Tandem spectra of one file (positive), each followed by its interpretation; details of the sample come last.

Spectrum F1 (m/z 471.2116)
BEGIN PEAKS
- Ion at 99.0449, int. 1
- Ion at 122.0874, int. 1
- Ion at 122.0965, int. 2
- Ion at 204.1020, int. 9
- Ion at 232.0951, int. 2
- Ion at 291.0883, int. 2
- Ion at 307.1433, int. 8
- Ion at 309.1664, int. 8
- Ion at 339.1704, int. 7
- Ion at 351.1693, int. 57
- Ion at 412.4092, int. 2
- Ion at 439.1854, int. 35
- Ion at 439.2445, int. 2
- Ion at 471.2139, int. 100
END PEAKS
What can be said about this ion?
Mass differences fit CH4O to 439.1854, C5H8O4 to 339.1704. Likely formula C25H30N2O7 ([M+H]+, ion C25H31N2O7+). A better scan would help confirm this. Confidence 0.85. Elutes at 239 s.
Possible structures for C25H30N2O7 [M+H]+ (probability): 13% CC=C1CN2CCC34C(=C(C(=O)OC)C1CC23)Nc1c(OC2OCC(O)C(O)C2O)cccc14; 87% something else

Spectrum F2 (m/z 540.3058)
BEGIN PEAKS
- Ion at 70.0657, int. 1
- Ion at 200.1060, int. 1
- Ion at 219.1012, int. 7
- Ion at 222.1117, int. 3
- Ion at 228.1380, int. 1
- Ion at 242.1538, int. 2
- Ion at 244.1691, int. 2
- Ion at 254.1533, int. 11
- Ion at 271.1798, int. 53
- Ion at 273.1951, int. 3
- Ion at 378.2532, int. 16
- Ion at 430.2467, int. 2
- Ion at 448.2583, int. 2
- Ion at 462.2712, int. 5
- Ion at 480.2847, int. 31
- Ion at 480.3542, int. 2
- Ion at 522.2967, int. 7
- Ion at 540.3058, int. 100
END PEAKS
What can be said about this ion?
Mass differences fit H2O to 522.2967, C2H4O2 to 480.2847, C6H10O5 to 378.2532. Likely formula C30H41N3O6 ([M+H]+, ion C30H42N3O6+). Confidence 0.81. Elutes at 245 s.

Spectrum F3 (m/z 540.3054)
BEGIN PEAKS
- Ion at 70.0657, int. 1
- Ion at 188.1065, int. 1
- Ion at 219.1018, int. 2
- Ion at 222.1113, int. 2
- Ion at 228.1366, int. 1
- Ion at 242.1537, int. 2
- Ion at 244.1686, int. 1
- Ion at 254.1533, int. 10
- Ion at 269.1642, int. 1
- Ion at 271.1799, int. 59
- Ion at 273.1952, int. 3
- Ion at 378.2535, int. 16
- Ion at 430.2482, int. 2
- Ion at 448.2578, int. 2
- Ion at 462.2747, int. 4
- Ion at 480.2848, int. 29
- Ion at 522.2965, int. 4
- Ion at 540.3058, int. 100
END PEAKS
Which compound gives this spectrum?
Mass differences fit C2H4O2 to 480.2848, C6H10O5 to 378.2535. Likely formula C30H41N3O6 ([M+H]+, ion C30H42N3O6+). Confidence 0.81. Elutes at 242 s.

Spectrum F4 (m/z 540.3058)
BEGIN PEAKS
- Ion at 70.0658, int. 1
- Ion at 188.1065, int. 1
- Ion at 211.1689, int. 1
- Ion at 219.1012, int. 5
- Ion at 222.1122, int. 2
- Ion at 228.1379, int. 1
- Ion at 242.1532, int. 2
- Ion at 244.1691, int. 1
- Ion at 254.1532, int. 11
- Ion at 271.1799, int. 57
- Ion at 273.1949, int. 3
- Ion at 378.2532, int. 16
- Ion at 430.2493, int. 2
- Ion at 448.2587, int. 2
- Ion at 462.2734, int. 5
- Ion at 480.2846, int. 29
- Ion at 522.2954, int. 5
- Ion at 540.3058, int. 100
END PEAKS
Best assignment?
Mass differences fit C2H4O2 to 480.2846, C6H10O5 to 378.2532. Likely formula C30H41N3O6 ([M+H]+, ion C30H42N3O6+). Confidence 0.81. Elutes at 238 s.

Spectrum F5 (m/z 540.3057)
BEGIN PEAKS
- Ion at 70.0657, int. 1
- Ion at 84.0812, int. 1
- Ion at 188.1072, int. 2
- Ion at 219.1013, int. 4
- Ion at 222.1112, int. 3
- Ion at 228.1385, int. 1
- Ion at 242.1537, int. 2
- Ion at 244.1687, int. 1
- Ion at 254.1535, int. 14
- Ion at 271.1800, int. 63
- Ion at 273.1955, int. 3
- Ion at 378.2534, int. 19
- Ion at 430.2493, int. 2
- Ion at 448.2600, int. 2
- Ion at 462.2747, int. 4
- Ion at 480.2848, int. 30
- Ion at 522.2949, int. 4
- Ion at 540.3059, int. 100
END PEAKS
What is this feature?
Mass differences fit C2H4O2 to 480.2848, C6H10O5 to 378.2534. Likely formula C30H41N3O6 ([M+H]+, ion C30H42N3O6+). Confidence 0.81. Elutes at 244 s.

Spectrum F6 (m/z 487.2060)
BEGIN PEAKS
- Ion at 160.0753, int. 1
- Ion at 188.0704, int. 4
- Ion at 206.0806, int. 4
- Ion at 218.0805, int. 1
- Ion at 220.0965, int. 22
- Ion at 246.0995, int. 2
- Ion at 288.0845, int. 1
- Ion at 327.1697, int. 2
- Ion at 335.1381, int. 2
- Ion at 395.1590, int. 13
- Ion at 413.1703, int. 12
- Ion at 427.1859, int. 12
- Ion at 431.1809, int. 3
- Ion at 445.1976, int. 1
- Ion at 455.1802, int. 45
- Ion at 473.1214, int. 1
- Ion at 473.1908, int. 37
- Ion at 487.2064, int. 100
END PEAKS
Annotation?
Mass differences fit CH4O to 455.1802, C2H4O2 to 427.1859. Likely formula C25H30N2O8 ([M+H]+, ion C25H31N2O8+). Confidence 0.87. Elutes at 250 s.

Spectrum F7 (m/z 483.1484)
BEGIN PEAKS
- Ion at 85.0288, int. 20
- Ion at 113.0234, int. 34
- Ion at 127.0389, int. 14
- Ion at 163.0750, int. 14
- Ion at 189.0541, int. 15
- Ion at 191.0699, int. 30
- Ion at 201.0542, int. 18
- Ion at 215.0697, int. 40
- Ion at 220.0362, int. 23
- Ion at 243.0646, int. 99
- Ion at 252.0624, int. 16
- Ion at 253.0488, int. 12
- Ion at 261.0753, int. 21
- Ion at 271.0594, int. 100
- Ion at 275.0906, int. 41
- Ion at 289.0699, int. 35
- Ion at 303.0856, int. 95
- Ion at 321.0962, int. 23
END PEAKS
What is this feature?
Mass differences fit C6H10O5 to 321.0962, C6H12O6 to 303.0856. Likely formula C22H26O12 ([M+H]+, ion C22H27O12+). Confidence 0.88. Elutes at 252 s.

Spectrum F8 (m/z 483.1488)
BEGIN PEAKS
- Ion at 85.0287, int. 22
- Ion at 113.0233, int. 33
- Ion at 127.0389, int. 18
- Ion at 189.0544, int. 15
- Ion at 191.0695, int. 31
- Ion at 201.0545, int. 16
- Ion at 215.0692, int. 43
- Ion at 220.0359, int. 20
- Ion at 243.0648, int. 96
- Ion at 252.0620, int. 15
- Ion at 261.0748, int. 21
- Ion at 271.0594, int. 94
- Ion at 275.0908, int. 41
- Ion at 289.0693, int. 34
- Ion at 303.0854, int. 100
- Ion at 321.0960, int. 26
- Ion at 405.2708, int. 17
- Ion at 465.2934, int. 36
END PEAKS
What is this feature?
Mass differences fit C6H10O5 to 321.0960, C6H12O6 to 303.0854. Likely formula C22H26O12 ([M+H]+, ion C22H27O12+). Confidence 0.87. Elutes at 254 s.

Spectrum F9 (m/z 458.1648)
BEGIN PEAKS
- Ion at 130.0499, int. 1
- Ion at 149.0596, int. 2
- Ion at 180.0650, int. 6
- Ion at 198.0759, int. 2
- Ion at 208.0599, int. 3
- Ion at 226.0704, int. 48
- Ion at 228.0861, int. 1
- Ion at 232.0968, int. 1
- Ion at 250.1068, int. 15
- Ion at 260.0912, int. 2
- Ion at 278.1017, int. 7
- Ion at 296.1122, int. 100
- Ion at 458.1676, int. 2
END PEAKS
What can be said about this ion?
Mass differences fit C6H10O5 to 296.1122. Likely formula C20H27NO11 ([M+H]+, ion C20H28NO11+). Class: Carboxylic acids and derivatives. Confidence 0.81. Elutes at 267 s.
Possible structures for C20H27NO11 [M+H]+ (probability): 13% C=CC1C(OC2OC(CO)C(O)C(O)C2O)OC=C2C(=O)N3C(C(=O)O)CC(O)C3CC21 (in silico); 4% C=CC1C(OC2OC(CO)C(O)C(O)C2O)OC=C2C(=O)N3C(CC(O)C3C(=O)O)CC21 (in silico); 83% something else

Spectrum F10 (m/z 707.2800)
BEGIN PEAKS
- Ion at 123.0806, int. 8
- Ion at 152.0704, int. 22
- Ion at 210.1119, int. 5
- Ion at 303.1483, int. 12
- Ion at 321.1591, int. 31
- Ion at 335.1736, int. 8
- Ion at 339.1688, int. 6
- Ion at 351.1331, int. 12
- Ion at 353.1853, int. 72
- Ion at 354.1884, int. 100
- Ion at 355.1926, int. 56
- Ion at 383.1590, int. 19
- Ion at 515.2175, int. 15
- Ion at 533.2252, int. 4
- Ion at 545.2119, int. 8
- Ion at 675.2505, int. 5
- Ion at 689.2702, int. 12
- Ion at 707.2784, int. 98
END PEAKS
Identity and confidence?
Mass differences fit H2O to 689.2702. Ion formula probably C37H43N2O12+. This ion alone may not settle the call. Confidence 0.52. Elutes at 270 s.

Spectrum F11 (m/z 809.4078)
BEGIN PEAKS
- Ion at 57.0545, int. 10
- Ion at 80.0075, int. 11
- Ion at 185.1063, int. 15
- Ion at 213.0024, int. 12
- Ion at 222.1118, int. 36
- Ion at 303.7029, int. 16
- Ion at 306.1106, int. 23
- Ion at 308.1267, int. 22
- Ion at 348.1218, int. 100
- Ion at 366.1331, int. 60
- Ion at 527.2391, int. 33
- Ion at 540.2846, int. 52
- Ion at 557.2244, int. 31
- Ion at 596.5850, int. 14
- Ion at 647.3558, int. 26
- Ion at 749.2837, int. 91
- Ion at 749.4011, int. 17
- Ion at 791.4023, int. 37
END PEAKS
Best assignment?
Mass differences fit C6H10O5 to 647.3558. Likely formula C46H56N4O9 ([M+H]+, ion C46H57N4O9+). A better scan would help confirm this. Confidence 0.78. Elutes at 270 s.
Possible structures for C46H56N4O9 [M+H]+ (probability): 8% CCC1(O)CN2CCc3c([nH]c4ccccc34)C1C(C=C(C(=O)OC)c1cc3c(cc1OC)N(C)C1C(O)(C(=O)OC)C(OC(C)=O)C4(CC)C=CCN5CCC31C54)C2; 4% Leurosine, CCC12CN3CCc4c([nH]c5ccccc45)C(C(=O)OC)(c4cc5c(cc4OC)N(C)C4C(O)(C(=O)OC)C(OC(C)=O)C6(CC)C=CCN7CCC54C76)CC(C3)C1O2; 3% CCC1(O)CN2CCC34C(=Nc5ccccc53)C(C(=O)OC)(c3cc5c(cc3OC)N(C)C3C(O)(C(=O)OC)C(OC(C)=O)C6(CC)C=CCN7CCC53C76)CC(C2)C14; 85% something else

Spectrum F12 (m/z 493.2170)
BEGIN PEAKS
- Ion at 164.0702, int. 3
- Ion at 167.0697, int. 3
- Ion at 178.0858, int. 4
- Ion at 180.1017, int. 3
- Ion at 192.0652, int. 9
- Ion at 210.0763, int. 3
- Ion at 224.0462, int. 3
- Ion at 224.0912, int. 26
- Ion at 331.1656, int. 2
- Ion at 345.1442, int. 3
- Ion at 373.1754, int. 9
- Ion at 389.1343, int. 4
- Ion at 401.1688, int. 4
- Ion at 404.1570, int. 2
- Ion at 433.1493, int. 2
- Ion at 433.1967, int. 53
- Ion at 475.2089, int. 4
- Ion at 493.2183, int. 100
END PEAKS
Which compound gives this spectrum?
Mass differences fit C2H4O2 to 433.1967. Formula candidates: C24H33N2O9+ 0.44. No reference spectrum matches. Elutes at 260 s.

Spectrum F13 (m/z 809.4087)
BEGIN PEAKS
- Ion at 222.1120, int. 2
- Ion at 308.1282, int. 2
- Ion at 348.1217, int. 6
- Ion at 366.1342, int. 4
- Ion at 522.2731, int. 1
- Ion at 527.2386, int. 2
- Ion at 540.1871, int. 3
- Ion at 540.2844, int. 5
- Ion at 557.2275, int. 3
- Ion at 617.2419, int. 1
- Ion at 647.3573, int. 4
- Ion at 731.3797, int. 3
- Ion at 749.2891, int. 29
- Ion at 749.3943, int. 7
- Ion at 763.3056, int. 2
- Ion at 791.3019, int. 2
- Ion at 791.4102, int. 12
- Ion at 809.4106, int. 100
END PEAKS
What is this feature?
Mass differences fit C6H10O5 to 647.3573. Ion formula probably C46H57N4O9+. A better scan would help confirm this. Elutes at 268 s.

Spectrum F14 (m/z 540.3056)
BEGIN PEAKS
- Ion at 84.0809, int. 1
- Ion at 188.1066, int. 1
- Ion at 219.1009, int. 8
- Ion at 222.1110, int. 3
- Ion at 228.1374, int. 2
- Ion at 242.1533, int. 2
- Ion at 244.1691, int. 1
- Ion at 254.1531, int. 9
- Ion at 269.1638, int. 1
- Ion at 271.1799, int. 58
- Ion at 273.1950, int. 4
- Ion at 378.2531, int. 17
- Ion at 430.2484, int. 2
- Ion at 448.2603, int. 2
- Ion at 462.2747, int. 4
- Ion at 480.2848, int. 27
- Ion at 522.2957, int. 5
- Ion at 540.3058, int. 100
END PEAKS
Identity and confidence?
Mass differences fit C2H4O2 to 480.2848, C6H10O5 to 378.2531. Likely formula C30H41N3O6 ([M+H]+, ion C30H42N3O6+). Confidence 0.81. Elutes at 243 s.

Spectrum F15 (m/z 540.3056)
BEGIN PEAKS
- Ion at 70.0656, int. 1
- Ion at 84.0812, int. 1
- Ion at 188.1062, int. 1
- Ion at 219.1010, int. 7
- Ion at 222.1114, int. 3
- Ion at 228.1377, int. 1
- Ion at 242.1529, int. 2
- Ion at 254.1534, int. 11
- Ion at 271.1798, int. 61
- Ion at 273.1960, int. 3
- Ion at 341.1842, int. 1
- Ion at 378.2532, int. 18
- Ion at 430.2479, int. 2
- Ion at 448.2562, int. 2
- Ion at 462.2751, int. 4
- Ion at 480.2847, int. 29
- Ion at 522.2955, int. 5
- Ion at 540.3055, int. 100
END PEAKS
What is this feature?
Mass differences fit C2H4O2 to 480.2847, C6H10O5 to 378.2532. Likely formula C30H41N3O6 ([M+H]+, ion C30H42N3O6+). Confidence 0.81. Elutes at 239 s.

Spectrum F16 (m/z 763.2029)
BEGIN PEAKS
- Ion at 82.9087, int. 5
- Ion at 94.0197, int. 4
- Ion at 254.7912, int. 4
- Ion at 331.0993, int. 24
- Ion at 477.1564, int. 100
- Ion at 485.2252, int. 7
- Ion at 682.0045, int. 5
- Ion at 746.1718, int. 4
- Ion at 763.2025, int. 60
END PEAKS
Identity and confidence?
Likely formula C33H40O19 ([M+Na]+, ion C33H40NaO19+). Class: Flavonoids. Confidence 0.75. Elutes at 241 s.
Possible structures for C33H40O19 [M+Na]+ (probability): 8% CC1OC(OCC2OC(Oc3ccc(-c4oc5cc(O)cc(O)c5c(=O)c4O)cc3)C(OC3OC(C)C(O)C(O)C3O)C(O)C2O)C(O)C(O)C1O; 5% CC1OC(OCC2OC(Oc3c(-c4ccc(O)cc4)oc4cc(O)cc(O)c4c3=O)C(O)C(OC3OC(C)C(O)C(O)C3O)C2O)C(O)C(O)C1O; 87% something else

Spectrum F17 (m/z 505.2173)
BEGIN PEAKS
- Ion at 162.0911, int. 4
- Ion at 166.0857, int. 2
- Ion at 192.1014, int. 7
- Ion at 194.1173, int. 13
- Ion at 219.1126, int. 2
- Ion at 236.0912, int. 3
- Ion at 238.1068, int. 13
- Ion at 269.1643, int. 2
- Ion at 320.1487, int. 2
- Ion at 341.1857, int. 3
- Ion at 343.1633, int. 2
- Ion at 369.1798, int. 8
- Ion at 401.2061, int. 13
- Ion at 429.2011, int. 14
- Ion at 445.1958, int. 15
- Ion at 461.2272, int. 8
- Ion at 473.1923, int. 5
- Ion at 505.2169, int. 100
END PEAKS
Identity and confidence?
Likely calcium adduct ion: CaC16H39N3O12+. Confidence 0.62. Elutes at 266 s.

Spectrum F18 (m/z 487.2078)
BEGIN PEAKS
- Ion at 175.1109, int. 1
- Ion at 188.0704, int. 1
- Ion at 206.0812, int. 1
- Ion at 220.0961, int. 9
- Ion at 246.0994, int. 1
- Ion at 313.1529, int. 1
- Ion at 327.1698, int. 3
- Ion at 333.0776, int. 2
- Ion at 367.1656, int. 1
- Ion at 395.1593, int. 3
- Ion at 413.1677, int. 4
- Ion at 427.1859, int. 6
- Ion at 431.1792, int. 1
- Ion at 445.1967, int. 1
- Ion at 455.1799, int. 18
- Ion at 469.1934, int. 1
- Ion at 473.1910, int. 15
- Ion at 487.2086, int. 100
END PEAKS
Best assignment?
Mass differences fit C2H4O2 to 427.1859. Likely formula C25H30N2O8 ([M+H]+, ion C25H31N2O8+). Confidence 0.87. Elutes at 247 s.

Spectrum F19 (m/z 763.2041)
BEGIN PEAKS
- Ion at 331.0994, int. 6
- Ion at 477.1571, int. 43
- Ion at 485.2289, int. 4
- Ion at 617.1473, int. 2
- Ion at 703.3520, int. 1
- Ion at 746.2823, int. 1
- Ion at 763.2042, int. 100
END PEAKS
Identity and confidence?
Likely formula C33H40O19 ([M+Na]+, ion C33H40NaO19+). Confidence 0.76. Elutes at 247 s.
Possible structures for C33H40O19 [M+Na]+ (probability): 8% CC1OC(OCC2OC(Oc3ccc(-c4oc5cc(O)cc(O)c5c(=O)c4O)cc3)C(OC3OC(C)C(O)C(O)C3O)C(O)C2O)C(O)C(O)C1O; 5% CC1OC(OCC2OC(Oc3c(-c4ccc(O)cc4)oc4cc(O)cc(O)c4c3=O)C(O)C(OC3OC(C)C(O)C(O)C3O)C2O)C(O)C(O)C1O; 87% something else

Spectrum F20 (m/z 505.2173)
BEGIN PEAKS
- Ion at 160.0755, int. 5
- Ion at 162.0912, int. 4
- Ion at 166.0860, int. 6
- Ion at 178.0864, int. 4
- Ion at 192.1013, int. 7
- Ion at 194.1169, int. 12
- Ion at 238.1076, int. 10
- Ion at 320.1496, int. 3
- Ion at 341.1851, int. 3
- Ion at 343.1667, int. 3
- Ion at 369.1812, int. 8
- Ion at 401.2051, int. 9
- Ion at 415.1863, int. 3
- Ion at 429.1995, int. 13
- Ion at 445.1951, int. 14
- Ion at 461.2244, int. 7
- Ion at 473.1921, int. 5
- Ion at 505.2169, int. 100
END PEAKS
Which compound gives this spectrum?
Likely calcium adduct ion: CaC16H39N3O12+. Confidence 0.62. Elutes at 269 s.

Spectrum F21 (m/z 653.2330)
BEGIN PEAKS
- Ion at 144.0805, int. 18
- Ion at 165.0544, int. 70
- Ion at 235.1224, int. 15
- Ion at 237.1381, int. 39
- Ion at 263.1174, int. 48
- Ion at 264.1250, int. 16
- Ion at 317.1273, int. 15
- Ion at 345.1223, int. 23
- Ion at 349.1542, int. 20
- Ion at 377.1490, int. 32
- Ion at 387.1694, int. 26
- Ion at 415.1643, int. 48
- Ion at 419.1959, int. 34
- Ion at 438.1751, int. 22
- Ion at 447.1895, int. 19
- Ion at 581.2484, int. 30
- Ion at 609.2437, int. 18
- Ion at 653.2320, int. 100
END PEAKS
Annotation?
Mass differences fit CO2 to 609.2437. Low-mass fragments fit 144.0805 C10H10N+. No confident formula. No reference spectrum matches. Elutes at 264 s.

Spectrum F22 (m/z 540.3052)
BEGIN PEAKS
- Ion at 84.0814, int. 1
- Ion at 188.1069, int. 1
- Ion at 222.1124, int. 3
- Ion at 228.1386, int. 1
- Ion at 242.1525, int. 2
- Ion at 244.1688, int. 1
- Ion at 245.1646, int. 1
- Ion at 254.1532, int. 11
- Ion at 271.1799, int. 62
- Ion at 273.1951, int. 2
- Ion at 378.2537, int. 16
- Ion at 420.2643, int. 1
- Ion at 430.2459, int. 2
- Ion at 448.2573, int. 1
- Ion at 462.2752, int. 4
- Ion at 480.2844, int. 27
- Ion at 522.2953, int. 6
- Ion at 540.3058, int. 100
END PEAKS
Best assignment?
Mass differences fit C2H4O2 to 480.2844, C6H10O5 to 378.2537. Likely formula C30H41N3O6 ([M+H]+, ion C30H42N3O6+). Confidence 0.81. Elutes at 251 s.

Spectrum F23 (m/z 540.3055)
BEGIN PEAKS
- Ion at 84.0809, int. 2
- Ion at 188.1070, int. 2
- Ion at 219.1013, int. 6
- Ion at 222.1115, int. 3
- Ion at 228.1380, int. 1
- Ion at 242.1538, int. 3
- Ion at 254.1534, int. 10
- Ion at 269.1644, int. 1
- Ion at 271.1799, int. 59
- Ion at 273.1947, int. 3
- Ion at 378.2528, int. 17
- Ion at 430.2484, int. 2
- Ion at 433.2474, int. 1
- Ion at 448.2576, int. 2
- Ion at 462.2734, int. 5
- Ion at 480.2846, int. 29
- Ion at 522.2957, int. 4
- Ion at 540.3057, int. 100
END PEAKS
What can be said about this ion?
Mass differences fit C2H4O2 to 480.2846, C6H10O5 to 378.2528. Likely formula C30H41N3O6 ([M+H]+, ion C30H42N3O6+). Confidence 0.81. Elutes at 240 s.

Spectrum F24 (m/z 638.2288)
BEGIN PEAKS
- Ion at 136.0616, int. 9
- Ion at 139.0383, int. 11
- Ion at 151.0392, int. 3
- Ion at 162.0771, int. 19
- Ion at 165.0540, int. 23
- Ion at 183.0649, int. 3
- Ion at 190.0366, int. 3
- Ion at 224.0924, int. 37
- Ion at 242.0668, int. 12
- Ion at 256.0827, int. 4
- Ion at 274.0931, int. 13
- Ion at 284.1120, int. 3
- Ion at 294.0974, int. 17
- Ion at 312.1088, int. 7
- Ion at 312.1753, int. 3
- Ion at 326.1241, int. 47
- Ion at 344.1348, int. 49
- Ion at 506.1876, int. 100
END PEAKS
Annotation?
Mass differences fit C5H8O4 to 506.1876. Ion formula probably C26H40NO17+. Confidence 0.53. Elutes at 246 s.

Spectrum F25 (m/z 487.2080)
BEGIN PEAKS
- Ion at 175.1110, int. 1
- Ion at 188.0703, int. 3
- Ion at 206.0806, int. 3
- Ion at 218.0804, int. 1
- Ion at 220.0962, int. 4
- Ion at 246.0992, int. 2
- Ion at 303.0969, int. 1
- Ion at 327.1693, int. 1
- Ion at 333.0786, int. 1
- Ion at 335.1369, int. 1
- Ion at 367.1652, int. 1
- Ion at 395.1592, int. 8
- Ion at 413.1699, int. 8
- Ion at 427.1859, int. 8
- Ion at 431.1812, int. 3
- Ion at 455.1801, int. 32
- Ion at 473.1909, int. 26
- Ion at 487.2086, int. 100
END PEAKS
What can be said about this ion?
Mass differences fit C2H4O2 to 427.1859. Likely formula C25H30N2O8 ([M+H]+, ion C25H31N2O8+). Confidence 0.87. Elutes at 248 s.

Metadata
Species: Catharanthus roseus
Acquired on: Orbitrap Fusion
Study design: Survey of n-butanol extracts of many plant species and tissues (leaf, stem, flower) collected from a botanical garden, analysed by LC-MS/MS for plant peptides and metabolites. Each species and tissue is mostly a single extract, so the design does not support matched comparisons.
Setting: botanical garden, adult live plants
Material: leaf
Title: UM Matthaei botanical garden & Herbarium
